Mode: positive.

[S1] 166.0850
103.053 1000 (C8H7+)
120.081 842 (C8H10N+)
105.043 190
95.048 162 (C6H7O+)
104.057 123
121.083 107
91.054 87 (C7H7+)
102.045 66
77.036 49
Which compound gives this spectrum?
C9H12NO2+; most likely C9H11NO2 as [M+H]+. No structure assigned. Retention 0.6 min.
Possible structures for C9H11NO2 [M+H]+ (probability): Phenylalanine, NC(Cc1ccccc1)C(=O)O: 0.29; not listed: 0.71

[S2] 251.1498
195.113 1000 (C10H15N2O2+)
167.116 196
110.066 144
122.099 79
167.058 52 (C6H7N4O2+)
166.145 51
198.924 51
150.088 49
83.061 46 (C4H7N2+)
93.045 46 (C5H5N2+)
168.106 46
166.056 43
223.160 43
98.060 40 (C5H8NO+)
What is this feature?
C12H19N4O2+; most likely C12H18N4O2 as [M+H]+. No structure assigned. Class: Carboxylic acids and derivatives. This scan alone may not settle the call. Retention 0.6 min.
Possible structures for C12H18N4O2 [M+H]+ (probability): Cyclo(histidyl-leucyl), CC(C)CC1NC(=O)C(Cc2cnc[nH]2)NC1=O: 0.30; not listed: 0.70

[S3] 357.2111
244.129 1000 (C10H18N3O4+)
147.076 338 (C5H11N2O3+)
130.050 293 (C5H8NO3+)
227.106 203
183.148 114 (C10H19N2O+)
245.132 79
70.064 72 (C4H8N+)
211.142 57
148.075 56 (C9H10NO+)
Annotation?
[M+H]+ of C16H28N4O5; a weak lead is Ile-Pro-Gln, CCC(C)C(N)C(=O)N1CCCC1C(=O)NC(CCC(N)=O)C(=O)O or something close to it. Retention 1.7 min.
Possible structures for C16H28N4O5 [M+H]+ (probability): Ile-Pro-Gln, CCC(C)C(N)C(=O)N1CCCC1C(=O)NC(CCC(N)=O)C(=O)O: 0.38; Leu-Pro-Gln, CC(C)CC(N)C(=O)N1CCCC1C(=O)NC(CCC(N)=O)C(=O)O: 0.20; not listed: 0.42

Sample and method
Organism or sample type: Pseudomonas aeruginosa
Acquired on: microTOF LC
Preparation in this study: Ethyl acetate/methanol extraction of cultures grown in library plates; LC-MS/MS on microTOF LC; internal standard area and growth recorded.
Extract: ethyl acetate/methanol
Genotype: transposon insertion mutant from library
Strain: PA14
Dataset: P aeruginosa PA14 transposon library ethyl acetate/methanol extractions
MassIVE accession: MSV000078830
